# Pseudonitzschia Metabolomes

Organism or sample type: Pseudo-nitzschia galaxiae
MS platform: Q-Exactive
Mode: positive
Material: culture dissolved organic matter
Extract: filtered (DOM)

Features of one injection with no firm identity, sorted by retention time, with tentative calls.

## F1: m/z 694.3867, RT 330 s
87.0442: 100 <C4H7O2+>
89.0358: 3
89.0598: 28 <C4H9O2+>
90.0966: 3
103.0388: 22 <C4H7O3+>
117.0548: 38 <C5H9O3+>
124.8907: 3
131.0699: 3
133.0860: 14 <C6H13O3+>
161.0805: 5 <C7H13O4+>
224.8898: 3
362.3273: 3
606.5265: 4
607.6300: 3
636.5911: 4
Assignment: [M+NH4]+ of C29H56O17; best candidate, uncertain: COC(=O)COCCOCCOCCOCCOCCOCCOCCOCCOCCOCCOCCOCCOCC(=O)O. Likely class: Carboxylic acids and derivatives. (p = 0.58).
Candidates for C29H56O17 [M+NH4]+, with the chance of each: COC(=O)COCCOCCOCCOCCOCCOCCOCCOCCOCCOCCOCCOCCOCC(=O)O (58%); other (42%)

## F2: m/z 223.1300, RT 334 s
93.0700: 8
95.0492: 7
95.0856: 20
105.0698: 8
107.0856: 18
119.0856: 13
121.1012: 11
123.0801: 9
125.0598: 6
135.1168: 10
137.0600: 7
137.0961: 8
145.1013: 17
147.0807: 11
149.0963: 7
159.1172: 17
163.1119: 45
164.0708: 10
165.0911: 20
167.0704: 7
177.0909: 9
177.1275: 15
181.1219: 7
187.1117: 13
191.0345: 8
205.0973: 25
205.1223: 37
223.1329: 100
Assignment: Fragments with one fitting formula: 149.0963 C10H13O+, 95.0856 C7H11+. Formula: undetermined. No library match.

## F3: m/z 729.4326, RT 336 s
82.0657: 4
84.0809: 4 <C5H10N+>
93.0701: 6 <C7H9+>
105.0701: 8 <C8H9+>
107.0857: 20 <C8H11+>
109.1012: 5 <C8H13+>
110.0964: 27 <C7H12N+>
135.0806: 50 <C9H11O+>
135.1171: 4 <C10H15+>
147.1163: 4 <C11H15+>
157.1027: 5
159.1176: 4 <C12H15+>
169.1015: 6 <C13H13+>
183.1167: 4 <C14H15+>
199.1122: 4 <C14H15O+>
209.1334: 5 <C16H17+>
221.1330: 5 <C17H17+>
225.1643: 4 <C17H21+>
259.1459: 5
277.1216: 4
506.2933: 4
657.3947: 6
667.4294: 8
675.4062: 35
676.3919: 5
693.4098: 65 <C40H57N2O8+ (loss of 2 H2O)>
711.4225: 100 <C40H59N2O9+ (loss of H2O)>
729.4380: 44 <C40H61N2O10+ precursor>
Assignment: Likely formula C40H60N2O10 ([M+H]+, ion C40H61N2O10+). (p = 0.74)

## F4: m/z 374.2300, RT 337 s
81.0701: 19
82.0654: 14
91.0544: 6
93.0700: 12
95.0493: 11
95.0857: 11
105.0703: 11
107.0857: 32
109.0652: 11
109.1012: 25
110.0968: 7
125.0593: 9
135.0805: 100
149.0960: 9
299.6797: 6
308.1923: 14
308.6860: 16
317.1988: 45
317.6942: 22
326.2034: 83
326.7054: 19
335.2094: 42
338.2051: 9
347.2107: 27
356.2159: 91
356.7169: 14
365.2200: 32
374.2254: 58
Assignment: Fragments with one fitting formula: 149.0960 C10H13O+, 135.0805 C9H11O+, 110.0968 C7H12N+, 109.1012 C8H13+, 109.0652 C7H9O+, 107.0857 C8H11+, 105.0703 C8H9+, 95.0857 C7H11+, 95.0493 C6H7O+, 93.0700 C7H9+, 91.0544 C7H7+, 82.0654 C5H8N+, 81.0701 C6H9+. Formula: undetermined. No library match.

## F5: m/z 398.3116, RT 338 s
81.0704: 4
95.0492: 5 <C6H7O+>
95.0853: 4
101.0601: 14 <C5H9O2+>
103.0755: 100 <C5H11O2+>
109.0524: 19
115.0755: 7 <C6H11O2+>
117.0911: 54 <C6H13O2+>
136.0761: 8
140.0690: 4
151.0629: 73
152.0710: 14 <C8H10NO2+>
161.1177: 56 <C8H17O3+>
164.0709: 61
175.1334: 6 <C9H19O3+>
183.0889: 38
187.0967: 13 <C9H15O4+>
196.0976: 19
219.1597: 21
237.1702: 5 <C11H25O5+>
303.1224: 4
308.8055: 4
317.1384: 6
353.2533: 51 <C17H37O7+ (loss of C2H7N)>
360.1815: 13
363.1448: 12
363.1830: 5
366.1536: 6
Assignment: Likely formula C19H40O7 ([M+NH4]+, ion C19H44NO7+). This scan alone may not settle the call. (p = 0.70)

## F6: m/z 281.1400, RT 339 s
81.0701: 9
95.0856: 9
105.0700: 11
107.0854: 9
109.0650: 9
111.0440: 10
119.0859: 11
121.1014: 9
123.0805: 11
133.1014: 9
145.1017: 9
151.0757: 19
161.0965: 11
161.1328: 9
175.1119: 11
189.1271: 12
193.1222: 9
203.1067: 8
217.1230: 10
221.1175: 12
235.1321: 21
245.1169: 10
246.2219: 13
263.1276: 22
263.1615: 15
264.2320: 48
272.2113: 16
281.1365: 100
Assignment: Mass differences fit CH2O2 + H2O to 217.1230. Fragments with one fitting formula: 161.1328 C12H17+, 151.0757 C9H11O2+, 145.1017 C11H13+, 133.1014 C10H13+, 123.0805 C8H11O+, 121.1014 C9H13+, 119.0859 C9H11+, 111.0440 C6H7O2+, 109.0650 C7H9O+, 107.0854 C8H11+, 105.0700 C8H9+, 95.0856 C7H11+, 81.0701 C6H9+. Formula: undetermined. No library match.

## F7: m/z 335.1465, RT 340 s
201.0888: 44 <C11H14NaO2+>
261.1097: 84 <C13H18NaO4+ (loss of C3H6O2)>
263.1254: 3
271.1337: 1
275.1252: 38 <C14H20NaO4+ (loss of C2H4O2)>
289.1438: 2
317.1390: 2
335.1467: 100 <C16H24NaO6+ precursor>
Assignment: Likely formula C16H24O6 ([M+Na]+, ion C16H24NaO6+). (p = 0.89)

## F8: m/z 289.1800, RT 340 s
107.0857: 33 <C8H11+>
109.0651: 15 <C7H9O+>
119.0858: 20 <C9H11+>
121.0652: 16 <C8H9O+>
123.0805: 23 <C8H11O+>
125.0964: 58 <C8H13O+>
133.1012: 12 <C10H13+>
135.0807: 14 <C9H11O+>
145.1012: 20 <C11H13+>
147.0807: 67 <C10H11O+>
159.1170: 22 <C12H15+>
163.0757: 13 <C10H11O2+>
165.0912: 31 <C10H13O2+>
171.1169: 40 <C13H15+>
173.0964: 37 <C12H13O+>
185.1328: 24 <C14H17+>
187.1122: 15 <C13H15O+>
189.1278: 25 <C13H17O+>
203.1437: 18 <C14H19O+ (loss of C4H6O2)>
211.1489: 22 <C16H19+ (loss of C2H6O3)>
213.1280: 39 <C15H17O+ (loss of C3H8O2)>
215.1064: 34 <C14H15O2+ (loss of C4H10O)>
229.1591: 46 <C16H21O+ (loss of C2H4O2)>
231.1386: 15 <C15H19O2+ (loss of C3H6O)>
247.1693: 17 <C16H23O2+ (loss of C2H2O)>
271.1082: 100
271.1694: 35 <C18H23O2+ (loss of H2O)>
289.1794: 57 <C18H25O3+ precursor>
Assignment: Ion formula C18H25O3+; adduct and structure open. (p = 1.00)

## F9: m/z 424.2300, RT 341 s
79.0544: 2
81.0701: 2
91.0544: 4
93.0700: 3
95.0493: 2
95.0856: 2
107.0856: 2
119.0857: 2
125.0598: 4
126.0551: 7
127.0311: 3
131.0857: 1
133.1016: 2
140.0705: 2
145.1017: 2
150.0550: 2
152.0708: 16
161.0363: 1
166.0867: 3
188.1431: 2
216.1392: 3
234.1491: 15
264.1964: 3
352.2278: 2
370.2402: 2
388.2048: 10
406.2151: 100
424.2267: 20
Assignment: Fragments with one fitting formula: 152.0708 C8H10NO2+, 126.0551 C6H8NO2+. Formula: undetermined. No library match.

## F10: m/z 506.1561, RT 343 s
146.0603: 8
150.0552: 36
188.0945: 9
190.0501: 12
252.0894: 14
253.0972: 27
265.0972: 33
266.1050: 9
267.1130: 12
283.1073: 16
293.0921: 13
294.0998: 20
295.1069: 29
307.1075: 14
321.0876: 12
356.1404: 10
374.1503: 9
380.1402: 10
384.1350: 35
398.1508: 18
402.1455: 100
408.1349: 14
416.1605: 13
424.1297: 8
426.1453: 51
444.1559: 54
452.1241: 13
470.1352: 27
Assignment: Likely metal adduct ion. (p = 0.66)

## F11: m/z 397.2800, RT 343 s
85.0650: 3
87.0445: 4
89.0599: 63 <C4H9O2+>
95.0491: 3
97.0652: 4 <C6H9O+>
99.0806: 7 <C6H11O+>
101.0601: 20 <C5H9O2+>
102.0551: 8
103.0755: 100 <C5H11O2+>
109.0646: 3
111.0445: 3
115.0756: 12 <C6H11O2+>
117.0911: 40 <C6H13O2+>
121.0650: 3
121.1013: 7 <C9H13+>
147.1017: 23 <C7H15O3+>
161.1177: 26 <C8H17O3+>
175.1331: 9 <C9H19O3+>
205.1434: 8 <C10H21O4+>
219.1600: 4 <C11H23O4+>
223.1545: 3
227.1086: 3
255.1388: 3
309.2271: 8 <C15H33O6+ (loss of C4H8O2)>
315.1234: 3
315.1593: 7
361.1664: 4
365.1581: 4
Assignment: Likely formula C19H40O8 ([M+H]+, ion C19H41O8+). Likely class: Organooxygen compounds. (p = 0.89)

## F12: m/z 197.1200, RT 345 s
81.0700: 5 <C6H9+>
91.0542: 6 <C7H7+>
93.0700: 12 <C7H9+>
95.0492: 7 <C6H7O+>
95.0856: 8 <C7H11+>
105.0699: 8 <C8H9+ (loss of C3H8O3)>
107.0857: 39 <C8H11+ (loss of C3H6O3)>
109.0650: 9 <C7H9O+ (loss of C4H8O2)>
109.1013: 13 <C8H13+ (loss of C3H4O3)>
111.0438: 4
119.0856: 11 <C9H11+ (loss of C2H6O3)>
121.0648: 6 <C8H9O+ (loss of C3H8O2)>
121.1012: 4 <C9H13+ (loss of C2H4O3)>
122.0965: 8
123.0805: 14 <C8H11O+ (loss of C3H6O2)>
123.0999: 26
133.1013: 42 <C10H13+ (loss of CH2O2 + H2O)>
135.1169: 49 <C10H15+ (loss of CH2O3)>
137.0600: 6 <C8H9O2+ (loss of C3H8O)>
137.0963: 18 <C9H13O+ (loss of C2H4O2)>
138.0661: 8
139.0755: 10 <C8H11O2+ (loss of C3H6O)>
151.0766: 4
151.1121: 18 <C10H15O+ (loss of CH2O2)>
161.0965: 28 <C11H13O+ (loss of 2 H2O)>
169.1056: 12
179.1069: 100 <C11H15O2+ (loss of H2O)>
197.1171: 89 <C11H17O3+ precursor>
Assignment: Likely formula C11H16O3 ([M+H]+, ion C11H17O3+). (p = 0.84).
Candidates for C11H16O3 [M+H]+, with the chance of each: Loliolide, CC1(C)CC(O)CC2(C)OC(=O)C=C12 (29%); other (71%)

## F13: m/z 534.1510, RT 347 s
146.0603: 6 <C9H8NO+>
160.0396: 29 <C9H6NO2+>
162.0550: 8 <C9H8NO2+>
190.0506: 8 <C10H8NO3+>
214.0504: 7 <C12H8NO3+>
237.1025: 6 <C15H13N2O+>
253.0967: 11 <C15H13N2O2+>
265.0976: 26 <C16H13N2O2+>
267.1129: 11 <C16H15N2O2+>
277.0969: 6 <C17H13N2O2+>
279.1125: 10 <C17H15N2O2+>
293.0915: 25 <C17H13N2O3+>
294.1001: 7
295.1076: 14 <C17H15N2O3+>
307.1071: 19 <C18H15N2O3+>
311.1009: 17 <C14H17NO7+•>
333.0881: 6 <C19H13N2O4+>
337.0821: 8 <C18H13N2O5+>
384.1360: 11
408.1352: 6 <C25H18N3O3+>
412.1294: 60 <C24H18N3O4+>
426.1441: 15 <C25H20N3O4+>
430.1401: 100 <C24H20N3O5+>
436.1321: 8
454.1404: 57 <C26H20N3O5+ (loss of CH4O4)>
472.1502: 33 <C26H22N3O6+ (loss of CH2O3)>
480.1194: 12 <C27H18N3O6+ (loss of 3 H2O)>
498.1306: 9 <C27H20N3O7+ (loss of 2 H2O)>
Assignment: Likely formula C27H23N3O9 ([M+H]+, ion C27H24N3O9+). (p = 0.79)

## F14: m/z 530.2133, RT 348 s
89.0599: 2
121.0651: 1
141.0910: 4
162.0916: 4 <C10H12NO+>
180.0658: 1
182.1542: 4 <C11H20NO+>
190.0863: 42 <C11H12NO2+>
203.0816: 2
208.0968: 1
217.0974: 4 <C12H13N2O2+>
245.0921: 9 <C13H13N2O3+>
247.1084: 4
263.1026: 35 <C13H15N2O4+>
269.0931: 1
273.0869: 6 <C14H13N2O4+>
287.1029: 5 <C15H15N2O4+>
291.0974: 21 <C14H15N2O5+>
297.0868: 2
315.0970: 6 <C16H15N2O5+>
323.1238: 100 <C15H19N2O6+>
343.0934: 4 <C17H15N2O6+>
347.1249: 11 <C17H19N2O6+>
375.1214: 9
434.1731: 2
494.1872: 3
512.2034: 10 <C26H30N3O8+ (loss of H2O)>
Assignment: Best ion formula, uncertain: C26H32N3O9+. (p = 0.51)

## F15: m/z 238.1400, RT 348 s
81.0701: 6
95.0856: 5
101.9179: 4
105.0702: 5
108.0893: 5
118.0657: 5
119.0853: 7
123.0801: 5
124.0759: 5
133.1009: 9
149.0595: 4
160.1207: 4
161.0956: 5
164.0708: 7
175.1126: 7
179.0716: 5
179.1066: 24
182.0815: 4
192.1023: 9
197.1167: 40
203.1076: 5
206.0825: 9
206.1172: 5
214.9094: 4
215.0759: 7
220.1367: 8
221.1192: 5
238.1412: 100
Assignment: Fragments with one fitting formula: 95.0856 C7H11+, 81.0701 C6H9+. Formula: undetermined. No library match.

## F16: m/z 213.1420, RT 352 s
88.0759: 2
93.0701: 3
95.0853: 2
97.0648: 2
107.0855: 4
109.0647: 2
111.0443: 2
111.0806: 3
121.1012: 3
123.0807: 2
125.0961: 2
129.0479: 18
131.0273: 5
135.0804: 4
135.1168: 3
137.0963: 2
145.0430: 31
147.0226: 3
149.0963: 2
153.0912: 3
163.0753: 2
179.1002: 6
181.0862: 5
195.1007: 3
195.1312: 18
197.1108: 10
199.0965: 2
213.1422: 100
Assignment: Mass differences fit H2O to 195.1312. Fragments with one fitting formula: 135.1168 C10H15+, 121.1012 C9H13+, 107.0855 C8H11+, 95.0853 C7H11+, 93.0701 C7H9+. Formula: undetermined. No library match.

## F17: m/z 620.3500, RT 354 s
75.9265: 3
89.0596: 18 <C4H9O2+>
103.0756: 3
117.0547: 100 <C5H9O3+>
117.0914: 4
133.0861: 12 <C6H13O3+>
158.8977: 3
161.0813: 10 <C7H13O4+>
164.8677: 2
375.7790: 3
620.3481: 6 <C26H54NO15+ precursor>
Assignment: [M+NH4]+ of C26H50O15; best candidate, uncertain: COC(=O)COCCOCCOCCOCCOCCOCCOCCOCCOCCOCCOCC(=O)OC. Likely class: Carboxylic acids and derivatives. (p = 0.60).
Candidates for C26H50O15 [M+NH4]+, with the chance of each: COC(=O)COCCOCCOCCOCCOCCOCCOCCOCCOCCOCCOCC(=O)OC (60%); O=C(O)CCOCCOCCOCCOCCOCCOCCOCCOCCOCCOCCOCCC(=O)O (4%); other (36%)

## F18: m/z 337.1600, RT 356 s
85.0651: 2 <C5H9O+>
93.0701: 2 <C7H9+>
107.0855: 2 <C8H11+>
109.0648: 2 <C7H9O+>
111.0054: 2 <C3H4NaO3+>
119.0859: 2 <C9H11+>
123.0805: 4 <C8H11O+>
131.0857: 2 <C10H11+>
133.1016: 4 <C10H13+>
145.1015: 4 <C11H13+>
147.1175: 2 <C11H15+>
173.0955: 2 <C12H13O+>
193.0850: 2
199.1122: 2 <C14H15O+>
231.1376: 4 <C15H19O2+>
249.1103: 5 <C12H18NaO4+ (loss of C4H8O2)>
249.1464: 25 <C13H22NaO3+ (loss of C3H4O3)>
255.1380: 4
273.1150: 3
273.1476: 5
275.1616: 4 <C15H24NaO3+ (loss of CH2O3)>
277.1418: 4 <C14H22NaO4+ (loss of C2H4O2)>
291.1569: 5 <C15H24NaO4+ (loss of CH2O2)>
301.1429: 5
305.1338: 2
319.1171: 3
319.1534: 11
337.1624: 100 <C16H26NaO6+ precursor>
Assignment: Best ion formula, uncertain: C16H26NaO6+. (p = 0.74)

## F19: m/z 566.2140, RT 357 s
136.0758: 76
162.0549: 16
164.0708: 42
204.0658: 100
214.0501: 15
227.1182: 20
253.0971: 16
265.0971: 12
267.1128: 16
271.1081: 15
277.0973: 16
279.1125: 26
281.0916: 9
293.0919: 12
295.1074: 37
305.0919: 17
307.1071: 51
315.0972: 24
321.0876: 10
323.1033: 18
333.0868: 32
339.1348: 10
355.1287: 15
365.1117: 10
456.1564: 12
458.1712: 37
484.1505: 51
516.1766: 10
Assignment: Fragments with one fitting formula: 136.0758 C8H10NO+. Often a marker: 136.0758 (tyrosine immonium); isomers are possible. Candidate ion formulas, none certain: C29H32N3O9+ 0.25. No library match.
